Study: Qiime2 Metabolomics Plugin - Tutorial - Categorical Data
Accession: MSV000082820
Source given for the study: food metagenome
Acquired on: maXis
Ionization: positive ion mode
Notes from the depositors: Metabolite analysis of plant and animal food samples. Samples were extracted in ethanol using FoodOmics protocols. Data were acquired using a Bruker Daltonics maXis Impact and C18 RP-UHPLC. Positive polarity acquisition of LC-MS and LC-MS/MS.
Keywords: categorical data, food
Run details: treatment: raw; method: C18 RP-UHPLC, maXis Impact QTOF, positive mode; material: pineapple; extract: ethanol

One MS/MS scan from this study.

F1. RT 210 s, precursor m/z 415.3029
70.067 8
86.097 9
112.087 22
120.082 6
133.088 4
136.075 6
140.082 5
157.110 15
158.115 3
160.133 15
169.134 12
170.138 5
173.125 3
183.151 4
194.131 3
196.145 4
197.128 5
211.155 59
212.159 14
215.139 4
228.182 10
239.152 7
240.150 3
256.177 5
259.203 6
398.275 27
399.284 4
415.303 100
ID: Formula candidates: C19H39N6O4+ (score 0.67, explains 79%). The first would be C19H38N6O4 as [M+H]+. Assuming C19H39N6O4+: assigned ions: 398.275 C19H36N5O4+, 259.203 C13H27N2O3+, 256.177 C11H22N5O2+, 228.182 C10H22N5O+, 215.139 C10H19N2O3+, 211.155 C10H19N4O+, 197.128 C10H17N2O2+, 196.145 C10H18N3O+, 169.134 C9H17N2O+, 160.133 C8H18NO2+, 140.082 C6H10N3O+, 136.075 C8H10NO+, 112.087 C5H10N3+, 86.097 C5H12N+. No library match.
